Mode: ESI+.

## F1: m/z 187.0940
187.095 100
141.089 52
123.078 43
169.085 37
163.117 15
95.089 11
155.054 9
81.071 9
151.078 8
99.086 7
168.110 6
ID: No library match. No formula scored well. Precursor loses H2O to 169.085, CH2O2 to 141.089. It comes off at 2.6 min.

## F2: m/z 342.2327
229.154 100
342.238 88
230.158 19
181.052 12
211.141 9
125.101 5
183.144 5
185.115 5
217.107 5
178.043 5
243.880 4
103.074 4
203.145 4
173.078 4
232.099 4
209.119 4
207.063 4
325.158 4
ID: Best ion formula, uncertain: C17H32N3O4+. A better scan would help confirm this. It comes off at 2.8 min.
Chance of each structure for C17H31N3O4 [M+H]+: diprotin A, CCC(C)C(N)C(=O)N1CCCC1C(=O)NC(C(=O)O)C(C)CC: 0.12; Leu-Pro-Ile, CCC(C)C(NC(=O)C1CCCN1C(=O)C(N)CC(C)C)C(=O)O: 0.03; none of these: 0.85
Peak assignments: 342.238 precursor; 229.154 C11H21N2O3+ loss of C6H11NO

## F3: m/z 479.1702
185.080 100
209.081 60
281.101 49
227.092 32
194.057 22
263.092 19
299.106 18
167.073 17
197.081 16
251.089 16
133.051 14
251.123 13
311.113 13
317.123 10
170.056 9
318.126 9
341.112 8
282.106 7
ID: Likely Kelampayoside A, COc1cc(OC2OC(COC3OCC(O)(CO)C3O)C(O)C(O)C2O)cc(OC)c1OC or a close isomer (C20H30O13, [M+H]+). It comes off at 2.5 min.
Chance of each structure for C20H30O13 [M+H]+: Kelampayoside A, COc1cc(OC2OC(COC3OCC(O)(CO)C3O)C(O)C(O)C2O)cc(OC)c1OC: 0.24; COc1cc(OC2OC(COC3OCC(O)C(O)C3O)C(O)C(O)C2O)cc(OC)c1OC: 0.03; none of these: 0.73
Peak assignments: 341.112 C12H21O11+ loss of C8H10O2; 317.123 C14H21O8+ loss of C6H10O5; 311.113 C15H19O7+ loss of C5H12O6; 281.101 C14H17O6+ loss of C6H14O7; 263.092 C14H15O5+; 227.092 C11H15O5+; 209.081 C11H13O4+; 197.081 C10H13O4+; 185.080 C9H13O4+; 133.051 C5H9O4+

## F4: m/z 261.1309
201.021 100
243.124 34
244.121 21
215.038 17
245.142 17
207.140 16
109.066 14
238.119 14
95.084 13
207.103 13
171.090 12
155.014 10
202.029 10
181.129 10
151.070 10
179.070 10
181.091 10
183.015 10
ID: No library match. No formula scored well. Precursor loses H2O to 243.124, 3 H2O to 207.103. It comes off at 2.7 min.

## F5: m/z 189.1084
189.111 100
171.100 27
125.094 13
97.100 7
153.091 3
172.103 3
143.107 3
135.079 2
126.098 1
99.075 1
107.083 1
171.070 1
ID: Tentatively Azelaic acid, O=C(O)CCCCCCCC(=O)O (C9H16O4, [M+H]+). It comes off at 3.3 min.

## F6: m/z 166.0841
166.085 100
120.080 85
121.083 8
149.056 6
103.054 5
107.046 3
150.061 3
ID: Likely Phenylalanine, NC(Cc1ccccc1)C(=O)O (C9H11NO2, [M+H]+). A better scan would help confirm this. It comes off at 0.8 min.
Chance of each structure for C9H11NO2 [M+H]+: Phenylalanine, NC(Cc1ccccc1)C(=O)O: 0.83; none of these: 0.17
Peak assignments: 166.085 precursor; 120.080 C8H10N+ phenylalanine immonium; 103.054 C8H7+ loss of CH5NO2

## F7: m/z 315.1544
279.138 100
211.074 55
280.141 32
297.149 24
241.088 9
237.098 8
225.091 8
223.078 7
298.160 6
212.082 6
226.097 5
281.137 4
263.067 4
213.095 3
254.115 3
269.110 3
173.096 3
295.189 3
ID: Tentatively Oc1ccc2cc1Oc1ccc(cc1)CCC(O)CC(O)CC2 or a related isomer (C19H22O4, [M+H]+). It comes off at 2.9 min.
Chance of each structure for C19H22O4 [M+H]+: Oc1ccc2cc1Oc1ccc(cc1)CCC(O)CC(O)CC2: 0.32; Oc1ccc2cc1Oc1ccc(cc1)CCCCC(O)C(O)C2 (in silico): 0.04; Oc1ccc2cc1Oc1ccc(cc1)C(O)CCCC(O)CC2: 0.04; Oc1ccc2cc1Oc1ccc(cc1)C(O)CC(O)CCCC2: 0.03; none of these: 0.57
Peak assignments: 297.149 C19H21O3+ loss of H2O; 279.138 C19H19O2+ loss of 2 H2O; 241.088 C15H13O3+ loss of C4H10O; 225.091 C15H13O2+ loss of C4H10O2; 211.074 C14H11O2+ loss of C5H12O2

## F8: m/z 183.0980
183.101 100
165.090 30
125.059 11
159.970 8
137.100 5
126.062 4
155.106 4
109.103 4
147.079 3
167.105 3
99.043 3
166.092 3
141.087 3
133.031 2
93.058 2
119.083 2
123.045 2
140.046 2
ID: Tentatively dacarbazine, CN(C)N=Nc1[nH]cnc1C(N)=O (C6H10N6O, [M+H]+). A better scan would help confirm this. It comes off at 2.2 min.
Chance of each structure for C6H10N6O [M+H]+: dacarbazine, CN(C)N=Nc1[nH]cnc1C(N)=O: 0.52; none of these: 0.48
Peak assignments: 183.101 precursor; 165.090 C6H9N6+ loss of H2O

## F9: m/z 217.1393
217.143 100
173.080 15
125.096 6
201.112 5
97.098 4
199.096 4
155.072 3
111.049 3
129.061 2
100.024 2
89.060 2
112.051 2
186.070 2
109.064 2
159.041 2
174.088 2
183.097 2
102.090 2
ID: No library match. No formula scored well. It comes off at 2.9 min.

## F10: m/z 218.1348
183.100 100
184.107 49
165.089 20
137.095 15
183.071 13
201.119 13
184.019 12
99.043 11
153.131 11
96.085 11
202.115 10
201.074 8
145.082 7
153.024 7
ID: Composition C10H20NO4+; not identified further. A better scan would help confirm this. It comes off at 2.2 min.

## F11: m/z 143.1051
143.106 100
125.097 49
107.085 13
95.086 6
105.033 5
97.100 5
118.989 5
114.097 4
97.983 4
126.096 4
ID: Ion C8H15O2+, likely [M+H]+ of C8H14O2; structure open. It comes off at 1.8 min.
Chance of each structure for C8H14O2 [M+H]+: CCCC1CCCC(=O)O1: 0.23; gamma-Octanolactone, CCCCC1CCC(=O)O1: 0.06; none of these: 0.71
Peak assignments: 143.106 precursor; 125.097 C8H13O+ loss of H2O; 107.085 C8H11+ loss of 2 H2O; 97.100 C7H13+ loss of CH2O2; 95.086 C7H11+ loss of CH4O2

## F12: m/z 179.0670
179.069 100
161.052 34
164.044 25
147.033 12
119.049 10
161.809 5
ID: Composition C10H11O3+; not identified further. A better scan would help confirm this. It comes off at 3.2 min.

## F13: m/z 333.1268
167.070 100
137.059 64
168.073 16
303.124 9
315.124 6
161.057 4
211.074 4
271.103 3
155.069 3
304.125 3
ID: Possibly a dimer of the ion at 167.070. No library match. Candidate ion formulas, none certain: C13H21N2O8+, score 0.23. It comes off at 3.6 min.

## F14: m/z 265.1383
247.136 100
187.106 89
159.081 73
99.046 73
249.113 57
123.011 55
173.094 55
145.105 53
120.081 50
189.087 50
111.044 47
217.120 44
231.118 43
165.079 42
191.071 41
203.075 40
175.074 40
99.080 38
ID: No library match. No formula scored well. It comes off at 2.7 min.

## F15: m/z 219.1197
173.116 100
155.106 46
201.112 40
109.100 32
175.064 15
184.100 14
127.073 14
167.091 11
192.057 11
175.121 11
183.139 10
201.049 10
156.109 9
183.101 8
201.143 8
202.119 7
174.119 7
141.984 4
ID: Ion C10H19O5+, likely [M+H]+ of C10H18O5; structure open. A better scan would help confirm this. It comes off at 3.0 min.
Chance of each structure for C10H18O5 [M+H]+: 2-Hydroxydecanedioic acid, O=C(O)CCCCCCCC(O)C(=O)O: 0.20; none of these: 0.80
Peak assignments: 201.112 C10H17O4+ loss of H2O; 183.101 C10H15O3+ loss of 2 H2O; 173.116 C9H17O3+ loss of CH2O2; 167.091 C6H15O5+ loss of C4H4; 155.106 C9H15O2+ loss of CH2O2 + H2O

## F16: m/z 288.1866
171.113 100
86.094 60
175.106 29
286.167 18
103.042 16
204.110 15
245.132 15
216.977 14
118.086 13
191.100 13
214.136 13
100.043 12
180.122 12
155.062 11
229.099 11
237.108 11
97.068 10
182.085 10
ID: Best ion formula, uncertain: C13H26N3O4+. A better scan would help confirm this. It comes off at 2.4 min.

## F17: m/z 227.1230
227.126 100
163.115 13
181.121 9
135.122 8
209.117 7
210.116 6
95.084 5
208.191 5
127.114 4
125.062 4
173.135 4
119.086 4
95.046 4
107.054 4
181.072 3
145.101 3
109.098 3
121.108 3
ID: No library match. No formula scored well. Precursor loses CH2O2 to 181.121, C5H8O4 to 95.084. It comes off at 3.8 min.

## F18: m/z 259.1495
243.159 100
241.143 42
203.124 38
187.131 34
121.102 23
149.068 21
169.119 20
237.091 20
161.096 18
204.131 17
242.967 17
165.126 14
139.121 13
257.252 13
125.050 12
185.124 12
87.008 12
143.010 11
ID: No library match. No formula scored well. Low-mass fragments fit 121.102 C9H13+. It comes off at 3.5 min.

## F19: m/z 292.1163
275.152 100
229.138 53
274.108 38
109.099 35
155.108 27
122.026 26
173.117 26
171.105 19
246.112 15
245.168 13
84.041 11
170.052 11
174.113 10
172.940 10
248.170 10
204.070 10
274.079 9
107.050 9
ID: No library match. No formula scored well. Precursor loses H2O to 274.108, CH2O2 to 246.112. It comes off at 3.0 min.

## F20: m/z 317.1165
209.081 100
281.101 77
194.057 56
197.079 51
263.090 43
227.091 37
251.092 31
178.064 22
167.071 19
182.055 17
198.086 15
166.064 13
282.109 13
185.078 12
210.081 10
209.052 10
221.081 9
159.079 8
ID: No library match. No formula scored well. Precursor loses 2 H2O to 281.101, C5H8O4 to 185.078. It comes off at 2.5 min.

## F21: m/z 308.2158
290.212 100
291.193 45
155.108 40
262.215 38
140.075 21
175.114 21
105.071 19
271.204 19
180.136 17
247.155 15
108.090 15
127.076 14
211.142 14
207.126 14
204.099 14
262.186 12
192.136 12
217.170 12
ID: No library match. No formula scored well. Precursor loses NH3 to 291.193, CH2O2 to 262.215. It comes off at 3.9 min.

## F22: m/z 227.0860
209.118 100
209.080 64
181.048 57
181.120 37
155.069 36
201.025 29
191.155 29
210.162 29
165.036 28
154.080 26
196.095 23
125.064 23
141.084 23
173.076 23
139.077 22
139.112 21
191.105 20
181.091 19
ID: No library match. No formula scored well. Precursor loses C2H6O to 181.048. It comes off at 2.6 min.

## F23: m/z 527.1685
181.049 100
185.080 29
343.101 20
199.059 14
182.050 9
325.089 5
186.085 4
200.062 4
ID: Tentatively COc1cc(C(=O)OCC2OC(Oc3cc(OC)c(OC)c(OC)c3)C(O)C(O)C2O)cc(OC)c1O or a related isomer (C24H30O13, [M+H]+). It comes off at 3.4 min.
Chance of each structure for C24H30O13 [M+H]+: COc1cc(C(=O)OCC2OC(Oc3cc(OC)c(OC)c(OC)c3)C(O)C(O)C2O)cc(OC)c1O: 0.12; COc1cc(OC)c(OC2OC(COC(=O)c3cc(OC)c(O)c(OC)c3)C(O)C(O)C2O)c(OC)c1 (in silico): 0.04; none of these: 0.84
Peak assignments: 343.101 C15H19O9+ loss of C9H12O4; 325.089 C15H17O8+; 199.059 C9H11O5+; 185.080 C9H13O4+; 181.049 C9H9O4+

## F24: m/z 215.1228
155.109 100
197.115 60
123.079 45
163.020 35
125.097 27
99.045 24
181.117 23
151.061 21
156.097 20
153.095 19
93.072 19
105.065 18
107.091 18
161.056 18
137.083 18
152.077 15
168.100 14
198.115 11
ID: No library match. No formula scored well. Precursor loses H2O to 197.115. Low-mass fragments fit 93.072 C7H9+. It comes off at 3.7 min.

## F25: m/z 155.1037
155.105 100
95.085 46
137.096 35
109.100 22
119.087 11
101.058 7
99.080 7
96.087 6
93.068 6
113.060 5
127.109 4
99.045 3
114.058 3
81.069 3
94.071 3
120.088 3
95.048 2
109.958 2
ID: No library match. No formula scored well. Precursor loses CH2O2 to 109.100, C2H4O2 to 95.085. It comes off at 3.7 min.

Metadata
Source: Mus musculus
Acquired on: maXis
Study design: Mice with atopic dermatitis model samples grouped G1 to G4 were analysed by LC-MS, alongside cultures of Staphylococcus aureus SA113 extracted with different solvents. Blanks and a standard mix were run for quality control.
Preparation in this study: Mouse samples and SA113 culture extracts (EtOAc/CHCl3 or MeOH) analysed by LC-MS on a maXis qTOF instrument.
Group: G2
Data set: Staphylococcus aureus SA113 - Mice atopic dermatitis experiments
